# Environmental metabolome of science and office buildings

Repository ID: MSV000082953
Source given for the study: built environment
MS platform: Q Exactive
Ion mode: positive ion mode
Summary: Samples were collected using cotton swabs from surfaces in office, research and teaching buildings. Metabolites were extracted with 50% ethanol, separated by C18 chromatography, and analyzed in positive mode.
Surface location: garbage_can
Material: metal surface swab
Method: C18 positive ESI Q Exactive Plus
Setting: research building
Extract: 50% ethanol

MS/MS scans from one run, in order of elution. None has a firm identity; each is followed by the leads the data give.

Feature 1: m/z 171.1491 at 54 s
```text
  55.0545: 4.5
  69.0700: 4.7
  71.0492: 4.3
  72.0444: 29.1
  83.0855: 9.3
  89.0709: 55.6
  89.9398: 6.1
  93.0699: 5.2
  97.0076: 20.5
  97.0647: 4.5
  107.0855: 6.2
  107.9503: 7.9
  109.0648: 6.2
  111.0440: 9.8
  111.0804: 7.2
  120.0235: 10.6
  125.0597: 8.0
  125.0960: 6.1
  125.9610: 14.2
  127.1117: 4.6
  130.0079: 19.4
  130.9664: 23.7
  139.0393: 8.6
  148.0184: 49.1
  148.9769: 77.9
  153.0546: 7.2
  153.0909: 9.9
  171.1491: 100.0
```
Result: Best ion formula, uncertain: C9H19N2O+. A better scan would help confirm this. Much of the strong signal is not assigned to this ion.

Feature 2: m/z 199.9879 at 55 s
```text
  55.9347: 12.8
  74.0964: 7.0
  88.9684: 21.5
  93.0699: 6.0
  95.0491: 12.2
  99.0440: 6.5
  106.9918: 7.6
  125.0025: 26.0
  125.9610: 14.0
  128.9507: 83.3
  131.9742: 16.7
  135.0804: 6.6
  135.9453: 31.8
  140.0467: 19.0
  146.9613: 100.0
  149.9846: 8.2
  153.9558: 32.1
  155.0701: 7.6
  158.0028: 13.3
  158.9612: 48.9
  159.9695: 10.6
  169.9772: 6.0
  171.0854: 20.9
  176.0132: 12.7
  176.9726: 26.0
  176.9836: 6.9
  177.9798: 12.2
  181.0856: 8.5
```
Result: Likely iron adduct ion: FeC5H8N2O3+.

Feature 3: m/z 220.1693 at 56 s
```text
  57.0702: 2.5
  81.0699: 2.9
  85.0648: 97.2 [C5H9O+ (loss of C9H13N)]
  87.0440: 11.6
  89.0597: 5.3
  91.0542: 46.1 [C7H7+ (loss of C7H15NO)]
  95.0491: 2.5
  95.0853: 2.9
  101.0598: 6.8
  107.0856: 2.9
  111.0442: 4.1
  113.0598: 5.8
  121.0648: 2.6
  128.1069: 9.6 [C7H14NO+ (loss of C7H8)]
  129.0545: 5.1
  136.1120: 31.2 [C9H14N+ (loss of C5H8O)]
  147.0652: 3.1
  161.0957: 2.7
  167.1062: 2.8
  171.0854: 6.2
  174.9848: 10.3
  179.0684: 4.4
  180.0905: 3.0
  185.0809: 3.0
  196.9413: 6.1
  198.0012: 8.5
  203.0907: 4.9
  220.1694: 100.0 [C14H22NO+ precursor]
```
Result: Best ion formula, uncertain: C14H22NO+. This spectrum alone may not be enough to confirm it.
Ranked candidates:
CC(=O)CCC[N+](C)(C)Cc1ccccc1 as [M]+ (in silico) (10%)
5-[benzyl(ethyl)amino]pentan-2-one, CCN(CCCC(C)=O)Cc1ccccc1 as [M+H]+ (8%)
something else (82%)

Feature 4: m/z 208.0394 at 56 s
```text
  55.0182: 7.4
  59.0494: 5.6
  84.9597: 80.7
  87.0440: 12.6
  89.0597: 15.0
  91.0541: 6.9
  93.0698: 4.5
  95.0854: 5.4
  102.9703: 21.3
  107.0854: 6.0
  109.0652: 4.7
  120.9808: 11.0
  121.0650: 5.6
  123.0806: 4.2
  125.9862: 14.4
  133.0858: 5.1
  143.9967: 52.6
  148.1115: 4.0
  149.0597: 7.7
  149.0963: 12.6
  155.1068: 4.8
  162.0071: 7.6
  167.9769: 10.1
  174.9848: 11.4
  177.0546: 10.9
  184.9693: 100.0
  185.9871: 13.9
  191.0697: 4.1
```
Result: By mass alone: 89.0597 C4H9O2+, 87.0440 C4H7O2+, 59.0494 C3H7O+, 55.0182 C3H3O+. Formula: undetermined. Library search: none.

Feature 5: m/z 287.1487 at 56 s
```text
  60.0558: 3.4
  69.0336: 6.1 [C4H5O+]
  70.0652: 2.8
  87.0440: 7.3 [C4H7O2+]
  89.0597: 8.5 [C4H9O2+ (loss of C10H14O4)]
  90.0631: 2.7
  91.0636: 3.2
  113.0597: 100.0 [C6H9O2+ (loss of C8H14O4)]
  114.0629: 3.6
  130.0975: 2.1
  133.0860: 6.0 [C6H13O3+ (loss of C8H10O3)]
  134.0894: 2.9
  135.0903: 3.8
  182.1540: 6.5
  184.1699: 2.6
  199.0641: 6.4
  217.0750: 10.5
  218.0780: 3.2
  227.0590: 2.7
  228.1580: 2.4
  240.1520: 3.9
  241.1538: 21.9
  242.1570: 3.4
  245.0695: 12.8
  246.0708: 4.1
  255.0535: 2.5
  263.0811: 2.4
```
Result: Tentatively C=C(C)C(=O)OCCOCCOCCOC(=O)C(=C)C (C14H22O6, [M+H]+).
Ranked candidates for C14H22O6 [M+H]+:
C=C(C)C(=O)OCCOCCOCCOC(=O)C(=C)C (52%)
CC=CC(=O)OCCOCCOCCOC(=O)C=CC (3%)
something else (45%)

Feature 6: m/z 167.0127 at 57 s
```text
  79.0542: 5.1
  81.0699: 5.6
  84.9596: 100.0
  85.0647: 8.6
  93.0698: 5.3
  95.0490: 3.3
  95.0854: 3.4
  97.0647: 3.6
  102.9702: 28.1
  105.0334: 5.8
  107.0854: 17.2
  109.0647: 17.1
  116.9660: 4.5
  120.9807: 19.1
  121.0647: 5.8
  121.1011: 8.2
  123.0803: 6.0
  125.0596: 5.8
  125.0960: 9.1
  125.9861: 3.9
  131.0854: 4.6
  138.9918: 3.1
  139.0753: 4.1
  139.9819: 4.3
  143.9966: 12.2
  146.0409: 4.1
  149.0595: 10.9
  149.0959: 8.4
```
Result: Likely inorganic or metal-containing ion. A better scan would help confirm this.

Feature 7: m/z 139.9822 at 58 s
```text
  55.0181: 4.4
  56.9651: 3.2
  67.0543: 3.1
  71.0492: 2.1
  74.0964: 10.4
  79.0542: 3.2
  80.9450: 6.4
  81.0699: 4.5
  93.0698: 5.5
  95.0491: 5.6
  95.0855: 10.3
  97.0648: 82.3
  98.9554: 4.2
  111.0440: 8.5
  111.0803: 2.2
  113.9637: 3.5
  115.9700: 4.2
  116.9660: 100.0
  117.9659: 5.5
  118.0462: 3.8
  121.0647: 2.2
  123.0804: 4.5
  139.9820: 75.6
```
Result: Formula: undetermined. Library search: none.

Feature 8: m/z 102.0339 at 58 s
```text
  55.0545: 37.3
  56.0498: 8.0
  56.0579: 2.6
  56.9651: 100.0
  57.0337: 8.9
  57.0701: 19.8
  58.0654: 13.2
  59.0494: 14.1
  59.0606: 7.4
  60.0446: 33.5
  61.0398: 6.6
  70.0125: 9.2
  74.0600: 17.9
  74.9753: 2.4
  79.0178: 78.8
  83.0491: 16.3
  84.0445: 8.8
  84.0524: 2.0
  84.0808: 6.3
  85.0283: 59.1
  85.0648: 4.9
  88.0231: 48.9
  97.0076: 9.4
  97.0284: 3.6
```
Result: Formula: undetermined. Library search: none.

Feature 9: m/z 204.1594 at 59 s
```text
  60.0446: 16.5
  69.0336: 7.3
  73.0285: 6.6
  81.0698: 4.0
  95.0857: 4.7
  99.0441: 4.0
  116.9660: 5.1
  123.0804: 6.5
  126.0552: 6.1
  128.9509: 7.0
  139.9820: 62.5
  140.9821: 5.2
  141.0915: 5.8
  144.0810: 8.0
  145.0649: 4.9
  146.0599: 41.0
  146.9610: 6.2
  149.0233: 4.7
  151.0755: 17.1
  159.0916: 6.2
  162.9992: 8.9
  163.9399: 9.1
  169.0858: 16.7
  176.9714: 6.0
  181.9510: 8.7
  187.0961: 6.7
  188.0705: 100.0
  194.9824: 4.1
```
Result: Best ion formula, uncertain: C10H22NO3+. A better scan would help confirm this. Much of the strong signal is not assigned to this ion.

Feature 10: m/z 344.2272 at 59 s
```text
  70.0654: 8.1
  87.0440: 100.0 [C4H7O2+]
  89.0597: 10.1 [C4H9O2+ from *CCOCCO]
  105.0335: 25.8 [C7H5O+]
  106.0370: 5.4
  123.0439: 2.2
  131.0701: 8.8 [C6H11O3+]
  133.0860: 5.1 [C6H13O3+ from *CCOCCOCCO]
  137.0600: 4.1 [C8H9O2+]
  157.0863: 2.2
  163.0752: 47.3 [C10H11O2+ (loss of C4H23NO6)]
  164.0787: 12.1
  173.0920: 10.6
  175.0964: 51.6 [C8H15O4+ (loss of C6H19NO4)]
  181.0491: 5.8
  182.0271: 6.1
  182.0531: 5.6
  263.1484: 27.9 [C12H23O6+ (loss of C2H11NO2)]
  326.2183: 4.8 [C14H32NO7+ (loss of H2O)]
```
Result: [M+NH4]+ of C14H30O8, probably heptaethylene glycol, OCCOCCOCCOCCOCCOCCOCCO.
Ranked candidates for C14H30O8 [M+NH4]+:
heptaethylene glycol, OCCOCCOCCOCCOCCOCCOCCO (75%)
something else (25%)

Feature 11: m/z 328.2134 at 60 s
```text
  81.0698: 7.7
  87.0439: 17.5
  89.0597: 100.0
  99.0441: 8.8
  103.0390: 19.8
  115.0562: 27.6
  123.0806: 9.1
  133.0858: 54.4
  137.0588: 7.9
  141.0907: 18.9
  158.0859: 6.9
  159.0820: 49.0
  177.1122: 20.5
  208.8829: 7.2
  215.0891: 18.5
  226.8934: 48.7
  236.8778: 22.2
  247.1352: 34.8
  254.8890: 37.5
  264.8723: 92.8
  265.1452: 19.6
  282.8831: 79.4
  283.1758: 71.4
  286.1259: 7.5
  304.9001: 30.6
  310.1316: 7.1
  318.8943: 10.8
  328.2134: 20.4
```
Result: By mass alone: 141.0907 C8H13O2+, 133.0858 C6H13O3+, 123.0806 C8H11O+, 103.0390 C4H7O3+, 99.0441 C5H7O2+, 89.0597 C4H9O2+, 87.0439 C4H7O2+, 81.0698 C6H9+. Formula: undetermined. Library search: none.

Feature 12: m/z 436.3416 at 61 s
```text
  57.0702: 12.6 [C4H9+]
  71.0854: 21.0 [C5H11+]
  73.0284: 4.2 [C3H5O2+]
  85.0284: 3.4
  103.9592: 3.0
  113.1441: 2.7
  123.0441: 5.8 [C7H7O2+]
  124.0471: 3.8
  125.0594: 11.9 [C7H9O2+]
  127.0396: 4.0 [C6H7O3+]
  134.0732: 3.2
  139.0394: 5.8 [C7H7O3+]
  145.1891: 2.9
  149.0232: 100.0 [C8H5O3+]
  149.0593: 3.9
  151.0389: 4.6 [C8H7O3+]
  155.0701: 4.1 [C8H11O3+]
  167.0340: 24.7 [C8H7O4+]
  188.8655: 2.7
  208.0956: 2.9
  239.0909: 3.4
  303.0849: 16.0
  304.0898: 4.0
  304.1389: 4.0
```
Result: C26H46NO4+; most likely C26H42O4 as [M+NH4]+. No structure assigned. Likely class: Benzene and substituted derivatives.
Ranked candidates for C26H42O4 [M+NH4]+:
Dinonyl phthalate, CCCCCCCCCOC(=O)c1ccccc1C(=O)OCCCCCCCCC (11%)
Octyl decyl phthalate, CCCCCCCCCCOC(=O)c1ccccc1C(=O)OCCCCCCCC (5%)
1-O-heptyl 2-O-undecyl benzene-1,2-dicarboxylate, CCCCCCCCCCCOC(=O)c1ccccc1C(=O)OCCCCCCC (4%)
bis(2-ethylheptyl) benzene-1,2-dicarboxylate, CCCCCC(CC)COC(=O)c1ccccc1C(=O)OCC(CC)CCCCC (3%)
something else (77%)

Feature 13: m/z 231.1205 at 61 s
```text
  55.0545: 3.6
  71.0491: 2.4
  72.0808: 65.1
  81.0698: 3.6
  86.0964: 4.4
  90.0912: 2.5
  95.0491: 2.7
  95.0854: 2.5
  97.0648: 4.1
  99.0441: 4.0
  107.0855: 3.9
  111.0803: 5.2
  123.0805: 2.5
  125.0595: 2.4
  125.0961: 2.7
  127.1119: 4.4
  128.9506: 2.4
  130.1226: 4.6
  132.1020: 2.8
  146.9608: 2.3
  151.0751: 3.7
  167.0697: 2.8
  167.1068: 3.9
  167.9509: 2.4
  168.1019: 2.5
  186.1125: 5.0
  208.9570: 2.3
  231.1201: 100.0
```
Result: Best ion formula, uncertain: C9H20NaO5+. Another ion of the same compound would help confirm this.

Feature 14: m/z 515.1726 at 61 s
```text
  70.0654: 1.1
  123.0435: 1.1 [C7H7O2+]
  220.0709: 1.9 [C10H13NaO4+•]
  221.0776: 2.4 [C10H14NaO4+]
  317.0837: 13.7 [C11H18NaO9+ (loss of C10H14O4)]
  329.6779: 1.2
  383.1317: 1.6 [C16H24NaO9+ (loss of C5H8O4)]
  431.4781: 1.3
  515.1741: 100.0 [C21H32NaO13+ precursor]
```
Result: C21H32NaO13+; most likely C21H32O13 as [M+Na]+. No structure assigned.

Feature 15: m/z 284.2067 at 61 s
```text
  87.0440: 2.0
  89.0596: 49.1 [C4H9O2+ (loss of C8H21NO4)]
  103.0390: 7.5 [C4H7O3+ (loss of C8H23NO3)]
  103.0754: 2.4
  107.0702: 2.3
  133.0859: 39.0 [C6H13O3+ (loss of C6H17NO3)]
  151.0963: 3.7
  177.1121: 7.8
  195.1227: 2.6
  221.1018: 4.6
  239.1488: 100.0 [C10H23O6+ (loss of C2H7N)]
  240.1521: 6.1
  284.2051: 3.8 [C12H30NO6+ precursor]
```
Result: Tentatively 3,6,9,12,15-Pentaoxaheptadecan-1-ol, CCOCCOCCOCCOCCOCCO (C12H26O6, [M+NH4]+). Likely class: Organooxygen compounds.
Ranked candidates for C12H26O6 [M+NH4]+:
3,6,9,12,15-Pentaoxaheptadecan-1-ol, CCOCCOCCOCCOCCOCCO (54%)
something else (46%)
